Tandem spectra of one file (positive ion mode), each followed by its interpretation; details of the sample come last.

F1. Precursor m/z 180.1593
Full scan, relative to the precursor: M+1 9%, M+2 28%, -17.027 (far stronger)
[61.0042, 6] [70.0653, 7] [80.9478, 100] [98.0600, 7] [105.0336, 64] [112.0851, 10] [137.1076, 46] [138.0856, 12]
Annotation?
No formula scored well. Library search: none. Elutes at 552 s.

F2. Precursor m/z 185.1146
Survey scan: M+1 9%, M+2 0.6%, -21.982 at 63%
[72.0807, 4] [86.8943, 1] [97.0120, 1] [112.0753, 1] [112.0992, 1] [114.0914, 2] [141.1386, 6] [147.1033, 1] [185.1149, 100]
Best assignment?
Small ions: 114.0914 C6H12NO+, 112.0753 C6H10NO+. No formula scored well. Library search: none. Elutes at 554 s.

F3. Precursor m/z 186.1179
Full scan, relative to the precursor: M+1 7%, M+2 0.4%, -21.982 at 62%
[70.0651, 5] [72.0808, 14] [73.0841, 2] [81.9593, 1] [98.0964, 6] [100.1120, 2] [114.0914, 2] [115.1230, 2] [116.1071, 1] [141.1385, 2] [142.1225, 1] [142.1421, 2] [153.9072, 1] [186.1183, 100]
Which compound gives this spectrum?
Small ions: 141.1385 C8H17N2+, 115.1230 C6H15N2+. No formula scored well. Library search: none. Elutes at 554 s.

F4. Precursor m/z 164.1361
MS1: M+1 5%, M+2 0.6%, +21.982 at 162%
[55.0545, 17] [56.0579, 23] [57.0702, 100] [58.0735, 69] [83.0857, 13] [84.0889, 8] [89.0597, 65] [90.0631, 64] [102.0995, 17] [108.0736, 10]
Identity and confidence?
Neutral losses: C4H8 to 108.0736. No formula scored well. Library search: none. Elutes at 554 s.

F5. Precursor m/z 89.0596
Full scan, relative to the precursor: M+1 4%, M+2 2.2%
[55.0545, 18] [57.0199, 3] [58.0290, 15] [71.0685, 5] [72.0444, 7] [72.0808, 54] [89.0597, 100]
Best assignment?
Best ion formula, uncertain: C4H9O2+. May be an in-source fragment. Elutes at 561 s.

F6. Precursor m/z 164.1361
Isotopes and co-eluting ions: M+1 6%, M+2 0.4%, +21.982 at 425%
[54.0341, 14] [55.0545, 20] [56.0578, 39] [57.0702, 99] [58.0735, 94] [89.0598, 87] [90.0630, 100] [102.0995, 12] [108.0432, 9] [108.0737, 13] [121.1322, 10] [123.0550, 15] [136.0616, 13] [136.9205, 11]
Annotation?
Neutral losses: C4H8 to 108.0737. No formula scored well. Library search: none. Elutes at 561 s.

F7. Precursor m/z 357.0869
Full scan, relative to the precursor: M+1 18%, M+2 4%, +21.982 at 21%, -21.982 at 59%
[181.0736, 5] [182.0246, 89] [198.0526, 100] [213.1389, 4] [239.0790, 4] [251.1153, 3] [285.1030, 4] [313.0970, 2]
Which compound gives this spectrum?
Likely Penicillin G, CC1(C)SC2C(NC(=O)Cc3ccccc3)C(=O)N2C1C(=O)O or a close isomer (C16H18N2O4S, [M+Na]+). Likely class: Peptidomimetics. Confidence 0.89. Elutes at 563 s.
Possible structures for C16H18N2O4S [M+Na]+ (probability): Penicillin G, CC1(C)SC2C(NC(=O)Cc3ccccc3)C(=O)N2C1C(=O)O: 0.89; other: 0.11
Annotated peaks: 181.0736 C10H10N2Na+; 198.0526 C10H9NNaO2+; 285.1030 C14H18N2NaOS+ (C2O3 lost)

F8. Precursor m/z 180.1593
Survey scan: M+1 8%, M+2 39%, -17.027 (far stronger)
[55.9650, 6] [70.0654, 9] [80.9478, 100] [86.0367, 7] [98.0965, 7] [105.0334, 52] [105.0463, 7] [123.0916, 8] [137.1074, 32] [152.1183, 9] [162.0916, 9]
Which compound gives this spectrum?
No formula scored well. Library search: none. Elutes at 565 s.

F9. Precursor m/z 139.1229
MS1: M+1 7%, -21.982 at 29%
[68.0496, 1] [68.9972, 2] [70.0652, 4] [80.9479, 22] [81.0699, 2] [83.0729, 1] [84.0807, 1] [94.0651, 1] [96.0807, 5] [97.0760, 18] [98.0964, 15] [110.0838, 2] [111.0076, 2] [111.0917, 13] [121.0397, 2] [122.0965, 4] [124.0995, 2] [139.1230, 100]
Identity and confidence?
Ion formula C8H15N2+; adduct and structure open. Confidence 0.98. Elutes at 566 s.
Annotated peaks: 70.0652 C4H8N+ (C4H7N lost); 81.0699 C6H9+ (C2H6N2 lost); 84.0807 C5H10N+ (C3H5N lost); 94.0651 C6H8N+ (C2H7N lost); 96.0807 C6H10N+ (C2H5N lost); 97.0760 C5H9N2+ (C3H6 lost); 98.0964 C6H12N+ (C2H3N lost); 111.0917 C6H11N2+ (C2H4 lost); 122.0965 C8H12N+ (NH3 lost); 139.1230 C8H15N2+ precursor

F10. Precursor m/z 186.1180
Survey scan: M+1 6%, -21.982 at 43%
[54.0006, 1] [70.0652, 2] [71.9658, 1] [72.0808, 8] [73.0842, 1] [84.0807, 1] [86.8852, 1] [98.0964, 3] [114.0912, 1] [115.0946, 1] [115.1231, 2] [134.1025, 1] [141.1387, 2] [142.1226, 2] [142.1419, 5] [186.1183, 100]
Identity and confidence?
Small ions: 141.1387 C8H17N2+, 115.1231 C6H15N2+. No formula scored well. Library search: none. Elutes at 568 s.

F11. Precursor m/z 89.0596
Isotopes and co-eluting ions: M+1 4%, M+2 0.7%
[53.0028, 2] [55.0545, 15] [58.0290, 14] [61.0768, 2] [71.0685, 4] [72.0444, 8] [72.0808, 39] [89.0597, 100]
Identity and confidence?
Best ion formula, uncertain: C4H9O2+. May be an in-source fragment. Elutes at 568 s.

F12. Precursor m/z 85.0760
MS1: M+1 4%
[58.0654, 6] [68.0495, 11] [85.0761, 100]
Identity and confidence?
Likely formula C4H8N2 ([M+H]+, ion C4H9N2+). Confidence 0.70. Elutes at 571 s.
Possible structures for C4H8N2 [M+H]+ (probability): 4-aminobutanenitrile, N#CCCCN: 0.12; 3,4-dihydro-2H-pyrrol-5-amine, NC1=NCCC1: 0.04; other: 0.84
Annotated peaks: 58.0654 C3H8N+ (HCN lost); 68.0495 C4H6N+ (NH3 lost); 85.0761 C4H9N2+ precursor

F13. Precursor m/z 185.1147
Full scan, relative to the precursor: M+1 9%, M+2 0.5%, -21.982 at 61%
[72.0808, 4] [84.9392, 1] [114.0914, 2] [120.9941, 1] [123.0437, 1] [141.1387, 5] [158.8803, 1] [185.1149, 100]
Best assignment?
Small ions: 114.0914 C6H12NO+. No formula scored well. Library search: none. Elutes at 575 s.

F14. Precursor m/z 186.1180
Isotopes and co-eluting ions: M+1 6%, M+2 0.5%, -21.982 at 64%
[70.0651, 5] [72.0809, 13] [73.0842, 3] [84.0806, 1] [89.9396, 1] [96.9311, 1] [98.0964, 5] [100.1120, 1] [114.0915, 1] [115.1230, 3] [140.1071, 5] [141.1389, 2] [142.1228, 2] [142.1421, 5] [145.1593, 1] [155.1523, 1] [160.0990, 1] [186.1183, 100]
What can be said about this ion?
Small ions: 141.1389 C8H17N2+, 115.1230 C6H15N2+. No formula scored well. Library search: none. Elutes at 575 s.

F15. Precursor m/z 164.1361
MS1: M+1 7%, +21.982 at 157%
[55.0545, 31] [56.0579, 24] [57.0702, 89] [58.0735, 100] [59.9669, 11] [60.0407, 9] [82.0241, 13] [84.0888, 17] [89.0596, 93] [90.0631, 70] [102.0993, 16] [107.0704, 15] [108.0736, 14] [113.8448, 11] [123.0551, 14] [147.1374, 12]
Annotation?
Neutral losses: C4H8 to 108.0736. No formula scored well. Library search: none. Elutes at 575 s.

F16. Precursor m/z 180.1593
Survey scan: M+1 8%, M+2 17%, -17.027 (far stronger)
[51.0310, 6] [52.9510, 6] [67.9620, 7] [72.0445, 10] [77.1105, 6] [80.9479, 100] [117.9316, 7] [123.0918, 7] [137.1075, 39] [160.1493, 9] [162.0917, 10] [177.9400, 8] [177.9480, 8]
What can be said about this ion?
No formula scored well. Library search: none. Elutes at 580 s.

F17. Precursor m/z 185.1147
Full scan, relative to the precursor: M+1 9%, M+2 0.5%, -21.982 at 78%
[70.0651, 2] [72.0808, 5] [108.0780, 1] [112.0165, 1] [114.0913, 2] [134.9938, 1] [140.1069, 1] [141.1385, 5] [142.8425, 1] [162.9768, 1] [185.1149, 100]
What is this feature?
Small ions: 140.1069 C8H14NO+, 114.0913 C6H12NO+. No formula scored well. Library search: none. Elutes at 582 s.

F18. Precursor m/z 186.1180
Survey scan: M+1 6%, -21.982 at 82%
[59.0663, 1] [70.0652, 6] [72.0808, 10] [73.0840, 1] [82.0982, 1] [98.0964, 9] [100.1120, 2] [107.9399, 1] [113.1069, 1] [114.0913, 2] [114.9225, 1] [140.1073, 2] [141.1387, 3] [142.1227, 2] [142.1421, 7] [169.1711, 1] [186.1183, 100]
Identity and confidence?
Small ions: 141.1387 C8H17N2+, 113.1069 C6H13N2+. No formula scored well. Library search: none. Elutes at 582 s.

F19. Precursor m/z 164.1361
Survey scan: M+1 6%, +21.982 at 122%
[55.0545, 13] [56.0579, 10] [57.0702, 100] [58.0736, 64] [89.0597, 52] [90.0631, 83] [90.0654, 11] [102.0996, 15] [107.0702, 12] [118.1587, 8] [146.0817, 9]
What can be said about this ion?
No formula scored well. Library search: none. Elutes at 583 s.

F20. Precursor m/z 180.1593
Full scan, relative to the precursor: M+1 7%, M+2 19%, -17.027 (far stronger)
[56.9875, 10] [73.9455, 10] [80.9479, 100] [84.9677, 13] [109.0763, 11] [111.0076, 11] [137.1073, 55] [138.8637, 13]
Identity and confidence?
No formula scored well. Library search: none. Elutes at 588 s.

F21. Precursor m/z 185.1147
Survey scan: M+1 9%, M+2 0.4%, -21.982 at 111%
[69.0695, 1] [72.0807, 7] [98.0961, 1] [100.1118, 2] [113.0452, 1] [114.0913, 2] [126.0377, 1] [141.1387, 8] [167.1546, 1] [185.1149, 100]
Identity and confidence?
Small ions: 114.0913 C6H12NO+. No formula scored well. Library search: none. Elutes at 589 s.

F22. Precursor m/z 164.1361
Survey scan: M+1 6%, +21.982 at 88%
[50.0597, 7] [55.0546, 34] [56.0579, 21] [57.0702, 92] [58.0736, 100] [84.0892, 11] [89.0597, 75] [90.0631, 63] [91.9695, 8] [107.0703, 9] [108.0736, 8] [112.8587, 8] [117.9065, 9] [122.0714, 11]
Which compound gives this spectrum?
No formula scored well. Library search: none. Elutes at 590 s.

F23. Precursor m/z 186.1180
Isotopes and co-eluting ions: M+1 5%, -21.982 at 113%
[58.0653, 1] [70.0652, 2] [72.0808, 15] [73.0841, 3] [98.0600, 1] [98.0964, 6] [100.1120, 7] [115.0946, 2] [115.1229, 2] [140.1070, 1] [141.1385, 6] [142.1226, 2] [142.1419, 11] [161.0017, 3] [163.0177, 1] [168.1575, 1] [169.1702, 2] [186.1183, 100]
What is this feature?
Small ions: 141.1385 C8H17N2+, 115.1229 C6H15N2+. No formula scored well. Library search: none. Elutes at 590 s.

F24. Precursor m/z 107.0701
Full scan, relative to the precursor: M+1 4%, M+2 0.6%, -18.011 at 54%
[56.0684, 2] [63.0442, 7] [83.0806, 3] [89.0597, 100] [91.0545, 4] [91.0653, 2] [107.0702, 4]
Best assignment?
[M+H]+ of C4H10O3; a weak lead is Diethylene glycol, OCCOCCO or something close to it. Confidence 0.52. Elutes at 594 s.
Possible structures for C4H10O3 [M+H]+ (probability): Diethylene glycol, OCCOCCO: 0.47; other: 0.53
Annotated peaks: 63.0442 C2H7O2+ (C2H4O lost); 89.0597 C4H9O2+ (H2O lost); 107.0702 C4H11O3+ precursor

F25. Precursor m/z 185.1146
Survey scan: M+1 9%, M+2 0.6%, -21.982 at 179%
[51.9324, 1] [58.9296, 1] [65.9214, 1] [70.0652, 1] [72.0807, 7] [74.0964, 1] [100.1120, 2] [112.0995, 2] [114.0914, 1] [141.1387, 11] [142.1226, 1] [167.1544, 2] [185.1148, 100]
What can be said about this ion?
Small ions: 114.0914 C6H12NO+, 74.0964 C4H12N+. No formula scored well. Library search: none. Elutes at 596 s.

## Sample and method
Sample origin: Mus musculus
Acquired on: Thermo Exactive Plus Orbitrap
Treatment: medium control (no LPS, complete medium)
Genotype: wild type
Material: bone marrow-derived macrophages
Method: HILIC, positive mode
Time: 9 h
Run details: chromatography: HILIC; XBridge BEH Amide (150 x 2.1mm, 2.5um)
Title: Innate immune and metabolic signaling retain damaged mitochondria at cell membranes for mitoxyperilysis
